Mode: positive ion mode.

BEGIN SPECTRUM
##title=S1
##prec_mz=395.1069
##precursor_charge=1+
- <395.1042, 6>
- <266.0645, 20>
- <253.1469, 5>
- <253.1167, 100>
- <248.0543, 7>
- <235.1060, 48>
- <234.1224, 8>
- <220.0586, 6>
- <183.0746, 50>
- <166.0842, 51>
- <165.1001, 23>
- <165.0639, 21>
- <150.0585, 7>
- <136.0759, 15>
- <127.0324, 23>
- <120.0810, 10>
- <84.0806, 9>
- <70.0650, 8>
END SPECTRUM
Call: Tentative composition C15H20N2NaO9+. Another ion of the same compound would help confirm this. (p = 0.72). Retention time: 108 s.
Fragment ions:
  70.0650 C4H8N+
  84.0806 C5H10N+
  120.0810 C8H10N+
  136.0759 C8H10NO+
  165.0639 C6H10N2NaO2+
  165.1001 C7H14N2NaO+
  166.0842 C7H13NNaO2+
  183.0746 C6H12N2NaO3+
  220.0586 C9H11NNaO4+
  235.1060 C10H16N2NaO3+
  248.0543 C12H10NO5+
  395.1042 C15H20N2NaO9+ (precursor)

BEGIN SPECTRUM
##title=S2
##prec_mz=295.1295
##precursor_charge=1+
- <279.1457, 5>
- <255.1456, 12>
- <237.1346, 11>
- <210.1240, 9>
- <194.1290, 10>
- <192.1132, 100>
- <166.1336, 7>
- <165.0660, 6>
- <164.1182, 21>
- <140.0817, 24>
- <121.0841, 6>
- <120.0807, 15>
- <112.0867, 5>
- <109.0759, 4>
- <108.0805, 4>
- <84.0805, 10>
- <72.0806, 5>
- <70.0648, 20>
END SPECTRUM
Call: Fragments with one fitting formula: 164.1182 C9H14N3+, 140.0817 C6H10N3O+, 120.0807 C8H10N+, 84.0805 C5H10N+, 70.0648 C4H8N+. Retention time: 109 s.

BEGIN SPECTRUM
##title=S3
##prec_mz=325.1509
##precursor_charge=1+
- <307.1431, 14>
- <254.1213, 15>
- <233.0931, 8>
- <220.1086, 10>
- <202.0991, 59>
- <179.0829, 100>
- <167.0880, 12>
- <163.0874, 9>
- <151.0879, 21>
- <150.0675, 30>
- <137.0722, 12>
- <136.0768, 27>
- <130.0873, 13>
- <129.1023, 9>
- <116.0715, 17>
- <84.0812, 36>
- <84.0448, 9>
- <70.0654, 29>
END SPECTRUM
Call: Fragments with one fitting formula: 129.1023 C6H13N2O+, 84.0812 C5H10N+, 84.0448 C4H6NO+, 70.0654 C4H8N+. Retention time: 122 s.

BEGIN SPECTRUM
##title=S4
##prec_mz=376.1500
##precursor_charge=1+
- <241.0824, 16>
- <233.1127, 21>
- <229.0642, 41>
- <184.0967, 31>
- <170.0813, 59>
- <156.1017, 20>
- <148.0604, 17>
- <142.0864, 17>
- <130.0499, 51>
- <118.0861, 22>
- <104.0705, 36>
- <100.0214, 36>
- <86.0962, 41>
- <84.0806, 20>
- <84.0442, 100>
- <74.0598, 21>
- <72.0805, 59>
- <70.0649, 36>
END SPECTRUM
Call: Fragments with one fitting formula: 170.0813 C8H12NO3+, 156.1017 C8H14NO2+, 148.0604 C5H10NO4+, 142.0864 C7H12NO2+, 130.0499 C5H8NO3+, 118.0861 C5H12NO2+, 104.0705 C4H10NO2+, 86.0962 C5H12N+, 84.0806 C5H10N+, 84.0442 C4H6NO+, 74.0598 C3H8NO+, 72.0805 C4H10N+, 70.0649 C4H8N+. Ranked ion formulas (unconfirmed): C18H22N3O6+ (score 0.13, explains 95%). Retention time: 127 s.

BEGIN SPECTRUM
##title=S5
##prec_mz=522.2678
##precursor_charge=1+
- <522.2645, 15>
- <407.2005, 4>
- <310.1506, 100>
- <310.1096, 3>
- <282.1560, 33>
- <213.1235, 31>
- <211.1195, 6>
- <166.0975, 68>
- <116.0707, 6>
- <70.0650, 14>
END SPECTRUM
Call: Fragments with one fitting formula: 166.0975 C8H12N3O+, 116.0707 C5H10NO2+, 70.0650 C4H8N+. Retention time: 130 s.

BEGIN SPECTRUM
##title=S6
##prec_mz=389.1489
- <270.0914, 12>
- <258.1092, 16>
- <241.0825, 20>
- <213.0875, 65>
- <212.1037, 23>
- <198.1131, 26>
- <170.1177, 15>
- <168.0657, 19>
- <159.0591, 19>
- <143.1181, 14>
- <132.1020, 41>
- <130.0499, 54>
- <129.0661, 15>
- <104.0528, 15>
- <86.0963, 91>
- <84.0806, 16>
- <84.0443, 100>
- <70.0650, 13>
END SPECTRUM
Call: Fragments with one fitting formula: 170.1177 C9H16NO2+, 168.0657 C8H10NO3+, 143.1181 C7H15N2O+, 132.1020 C6H14NO2+, 130.0499 C5H8NO3+, 129.0661 C5H9N2O2+, 86.0963 C5H12N+, 84.0806 C5H10N+, 84.0443 C4H6NO+, 70.0650 C4H8N+. Ranked ion formulas (unconfirmed): C15H25N4O6S+ (score 0.35, explains 92%). Retention time: 145 s.

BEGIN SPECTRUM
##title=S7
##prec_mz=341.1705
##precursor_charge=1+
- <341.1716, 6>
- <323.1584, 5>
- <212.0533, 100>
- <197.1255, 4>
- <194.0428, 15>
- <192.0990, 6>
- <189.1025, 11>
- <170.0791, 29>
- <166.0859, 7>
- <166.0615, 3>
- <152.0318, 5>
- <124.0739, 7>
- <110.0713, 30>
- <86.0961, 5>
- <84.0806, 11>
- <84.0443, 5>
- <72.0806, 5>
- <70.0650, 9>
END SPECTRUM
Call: Fragments with one fitting formula: 110.0713 C5H8N3+, 86.0961 C5H12N+, 84.0806 C5H10N+, 84.0443 C4H6NO+, 70.0650 C4H8N+. Retention time: 147 s.

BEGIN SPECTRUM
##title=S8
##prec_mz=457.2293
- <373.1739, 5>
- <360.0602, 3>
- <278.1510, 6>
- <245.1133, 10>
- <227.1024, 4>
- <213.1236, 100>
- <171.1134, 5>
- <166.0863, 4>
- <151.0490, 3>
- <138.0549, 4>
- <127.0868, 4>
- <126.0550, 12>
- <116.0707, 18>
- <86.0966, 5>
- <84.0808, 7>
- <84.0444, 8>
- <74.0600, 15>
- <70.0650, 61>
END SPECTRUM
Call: Tentative composition C20H33N4O8+. Another ion of the same compound would help confirm this. (p = 0.58). Retention time: 147 s.
Fragment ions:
  70.0650 C4H8N+
  74.0600 C3H8NO+
  84.0444 C4H6NO+
  84.0808 C5H10N+
  86.0966 C5H12N+
  116.0707 C5H10NO2+
  126.0550 C6H8NO2+
  171.1134 C8H15N2O2+
  213.1236 C10H17N2O3+
  245.1133 C10H17N2O5+

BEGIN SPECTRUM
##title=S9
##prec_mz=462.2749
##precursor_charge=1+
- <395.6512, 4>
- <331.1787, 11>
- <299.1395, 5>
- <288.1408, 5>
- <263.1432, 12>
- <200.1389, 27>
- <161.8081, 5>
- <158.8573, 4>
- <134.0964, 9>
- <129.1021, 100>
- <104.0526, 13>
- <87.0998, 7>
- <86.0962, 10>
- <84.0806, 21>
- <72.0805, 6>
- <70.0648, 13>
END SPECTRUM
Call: Tentative composition C20H40N5O5S+. (p = 0.81). Retention time: 152 s.
Fragment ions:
  70.0648 C4H8N+
  72.0805 C4H10N+
  84.0806 C5H10N+
  86.0962 C5H12N+
  104.0526 C4H10NS+
  129.1021 C6H13N2O+
  134.0964 C9H12N+
  200.1389 C9H18N3O2+
  263.1432 C11H23N2O3S+
  288.1408 C17H22NOS+
  331.1787 C14H27N4O3S+

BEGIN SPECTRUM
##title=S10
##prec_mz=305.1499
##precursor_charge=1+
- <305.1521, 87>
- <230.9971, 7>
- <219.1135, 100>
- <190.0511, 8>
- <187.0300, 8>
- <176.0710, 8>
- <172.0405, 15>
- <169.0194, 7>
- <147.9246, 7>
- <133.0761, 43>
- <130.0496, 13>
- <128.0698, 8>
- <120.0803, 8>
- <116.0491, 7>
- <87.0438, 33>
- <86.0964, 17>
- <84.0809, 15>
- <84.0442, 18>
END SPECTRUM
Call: Fragments with one fitting formula: 133.0761 C8H9N2+, 130.0496 C5H8NO3+, 120.0803 C8H10N+, 116.0491 C8H6N+, 87.0438 C4H7O2+, 86.0964 C5H12N+, 84.0809 C5H10N+, 84.0442 C4H6NO+. Retention time: 161 s.

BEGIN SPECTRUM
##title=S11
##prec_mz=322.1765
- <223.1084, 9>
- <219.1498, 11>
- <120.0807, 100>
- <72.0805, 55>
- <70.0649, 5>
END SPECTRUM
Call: [M+H]+ of C16H23N3O4; probably Val-Phe-Gly, CC(C)C(N)C(=O)NC(Cc1ccccc1)C(=O)NCC(=O)O or a near isomer. Likely class: Polypeptides. (p = 0.73). Retention time: 164 s.
Chance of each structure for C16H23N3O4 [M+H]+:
  Val-Phe-Gly, CC(C)C(N)C(=O)NC(Cc1ccccc1)C(=O)NCC(=O)O 73%
  other 27%
Fragment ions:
  70.0649 C4H8N+
  72.0805 C4H10N+
  120.0807 C8H10N+
  219.1498 C13H19N2O+
  223.1084 C11H15N2O3+ (C5H9NO lost)

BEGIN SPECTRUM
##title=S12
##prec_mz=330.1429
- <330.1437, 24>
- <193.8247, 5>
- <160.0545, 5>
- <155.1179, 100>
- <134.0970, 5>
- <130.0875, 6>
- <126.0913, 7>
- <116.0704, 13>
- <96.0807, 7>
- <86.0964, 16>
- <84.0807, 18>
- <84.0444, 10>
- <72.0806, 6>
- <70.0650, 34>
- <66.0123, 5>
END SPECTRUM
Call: Ranked ion formulas (unconfirmed): C10H25N3O7P+ (score 0.62, explains 82%). If right, neutral C10H24N3O7P, [M+H]+. If C10H25N3O7P+: assigned ions: 155.1179 C8H15N2O+, 134.0970 C9H12N+, 126.0913 C7H12NO+, 116.0704 C5H10NO2+, 96.0807 C6H10N+, 86.0964 C5H12N+, 84.0807 C5H10N+, 84.0444 C4H6NO+, 72.0806 C4H10N+, 70.0650 C4H8N+. Retention time: 170 s.

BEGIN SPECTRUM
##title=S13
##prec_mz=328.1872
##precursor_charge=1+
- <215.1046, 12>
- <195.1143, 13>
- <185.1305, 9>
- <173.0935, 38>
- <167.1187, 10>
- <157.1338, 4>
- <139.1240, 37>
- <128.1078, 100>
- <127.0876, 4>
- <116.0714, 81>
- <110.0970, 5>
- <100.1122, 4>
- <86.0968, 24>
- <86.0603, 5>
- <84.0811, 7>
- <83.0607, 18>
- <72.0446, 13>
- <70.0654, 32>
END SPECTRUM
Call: Tentative composition C15H26N3O5+. Another ion of the same compound would help confirm this. (p = 0.88). Retention time: 172 s.
Fragment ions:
  70.0654 C4H8N+
  72.0446 C3H6NO+
  83.0607 C4H7N2+
  84.0811 C5H10N+
  86.0603 C4H8NO+
  86.0968 C5H12N+
  110.0970 C7H12N+
  116.0714 C5H10NO2+
  128.1078 C7H14NO+
  167.1187 C9H15N2O+
  215.1046 C12H13N3O+•

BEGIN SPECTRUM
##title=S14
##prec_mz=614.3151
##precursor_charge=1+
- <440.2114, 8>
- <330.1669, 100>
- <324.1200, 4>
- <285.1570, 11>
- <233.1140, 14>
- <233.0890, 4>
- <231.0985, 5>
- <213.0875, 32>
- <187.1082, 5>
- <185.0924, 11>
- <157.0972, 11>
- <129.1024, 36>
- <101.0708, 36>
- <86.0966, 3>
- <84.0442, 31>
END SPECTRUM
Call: Fragments with one fitting formula: 157.0972 C7H13N2O2+, 129.1024 C6H13N2O+, 101.0708 C4H9N2O+, 84.0442 C4H6NO+. Retention time: 173 s.

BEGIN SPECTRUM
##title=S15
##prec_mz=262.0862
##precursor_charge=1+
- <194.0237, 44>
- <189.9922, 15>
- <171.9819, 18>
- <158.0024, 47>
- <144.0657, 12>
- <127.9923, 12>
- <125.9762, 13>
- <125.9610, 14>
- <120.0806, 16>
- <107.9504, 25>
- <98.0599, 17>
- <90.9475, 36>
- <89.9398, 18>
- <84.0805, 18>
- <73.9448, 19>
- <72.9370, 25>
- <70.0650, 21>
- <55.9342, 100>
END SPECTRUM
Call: Losses from the precursor: C5H8 to 194.0237. Fragments with one fitting formula: 144.0657 C6H10NO3+, 120.0806 C8H10N+, 98.0599 C5H8NO+, 84.0805 C5H10N+, 70.0650 C4H8N+. Retention time: 174 s.

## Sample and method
Organism: Amycolatopsis japonicum
Mass spectrometer: Orbitrap ID-X
Preparation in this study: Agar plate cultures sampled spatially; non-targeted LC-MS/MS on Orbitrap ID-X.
This injection: genotype: EDDS gene deletion mutant; setting: agar plate
Title: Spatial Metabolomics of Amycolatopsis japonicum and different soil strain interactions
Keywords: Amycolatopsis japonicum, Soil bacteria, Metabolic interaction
